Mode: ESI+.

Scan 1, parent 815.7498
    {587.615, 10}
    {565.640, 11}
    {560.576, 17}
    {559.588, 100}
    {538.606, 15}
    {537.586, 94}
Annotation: Best ion formula, uncertain: C51H100NaO5+. This ion alone may not settle the call. Observed at 1745 s.

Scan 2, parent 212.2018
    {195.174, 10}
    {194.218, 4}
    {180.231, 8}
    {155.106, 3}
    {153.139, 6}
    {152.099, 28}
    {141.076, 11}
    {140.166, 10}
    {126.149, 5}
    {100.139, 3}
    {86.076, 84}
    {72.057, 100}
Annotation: Best ion formula, uncertain: C13H26NO+. Much of the strong signal is not assigned to this ion. Observed at 1745 s.

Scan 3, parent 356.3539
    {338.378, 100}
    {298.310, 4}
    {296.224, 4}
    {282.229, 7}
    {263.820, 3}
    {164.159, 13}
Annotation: Composition C22H46NO2+; not identified further. Much of the strong signal is not assigned to this ion. Observed at 1745 s.

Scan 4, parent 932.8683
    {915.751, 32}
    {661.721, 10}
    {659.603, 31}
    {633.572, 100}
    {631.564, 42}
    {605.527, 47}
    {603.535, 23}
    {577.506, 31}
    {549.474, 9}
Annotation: Best ion formula, uncertain: C59H114NO6+. This scan alone may not settle the call. Observed at 1748 s.

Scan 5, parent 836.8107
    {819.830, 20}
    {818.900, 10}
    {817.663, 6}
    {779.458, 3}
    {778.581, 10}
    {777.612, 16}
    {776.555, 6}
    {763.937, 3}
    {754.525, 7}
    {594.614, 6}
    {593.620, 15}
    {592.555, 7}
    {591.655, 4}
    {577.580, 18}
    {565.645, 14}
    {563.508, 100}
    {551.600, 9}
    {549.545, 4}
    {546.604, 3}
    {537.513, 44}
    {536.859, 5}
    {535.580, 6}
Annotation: Best ion formula, uncertain: C53H106NO5+. Observed at 1741 s.

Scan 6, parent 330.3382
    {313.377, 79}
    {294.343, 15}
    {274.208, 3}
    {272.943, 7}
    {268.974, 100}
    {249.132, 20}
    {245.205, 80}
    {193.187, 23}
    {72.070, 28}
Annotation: Best ion formula, uncertain: C20H44NO2+. Much of the strong signal is not assigned to this ion. Observed at 1742 s.

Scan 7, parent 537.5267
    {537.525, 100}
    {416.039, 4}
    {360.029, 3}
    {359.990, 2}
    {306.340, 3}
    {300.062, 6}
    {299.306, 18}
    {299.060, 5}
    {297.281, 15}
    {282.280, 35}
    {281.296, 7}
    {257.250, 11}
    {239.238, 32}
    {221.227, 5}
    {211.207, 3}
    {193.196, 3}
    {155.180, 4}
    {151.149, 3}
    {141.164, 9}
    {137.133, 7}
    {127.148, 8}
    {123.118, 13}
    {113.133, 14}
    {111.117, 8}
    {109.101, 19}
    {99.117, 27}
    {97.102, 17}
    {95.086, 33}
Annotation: By mass alone: 155.180 C11H23+, 151.149 C11H19+, 141.164 C10H21+, 137.133 C10H17+, 127.148 C9H19+, 123.118 C9H15+, 113.133 C8H17+, 111.117 C8H15+, 109.101 C8H13+, 99.117 C7H15+, 97.102 C7H13+, 95.086 C7H11+. No formula scored well. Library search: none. Observed at 1743 s.

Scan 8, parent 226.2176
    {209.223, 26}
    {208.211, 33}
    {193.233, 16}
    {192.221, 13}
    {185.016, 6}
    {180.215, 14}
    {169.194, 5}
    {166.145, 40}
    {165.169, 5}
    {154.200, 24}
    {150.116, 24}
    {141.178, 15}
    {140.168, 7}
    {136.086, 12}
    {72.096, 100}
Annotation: Best ion formula, uncertain: C14H28NO+. This scan alone may not settle the call. Much of the strong signal is not assigned to this ion. Observed at 1748 s.

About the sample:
Source: Homo sapiens
Mass spectrometer: LTQ Orbitrap Velos
This injection: treatment: viral protein NSP2 plasmid; time: 48 h; strain: HEK293T; material: cells
Dataset: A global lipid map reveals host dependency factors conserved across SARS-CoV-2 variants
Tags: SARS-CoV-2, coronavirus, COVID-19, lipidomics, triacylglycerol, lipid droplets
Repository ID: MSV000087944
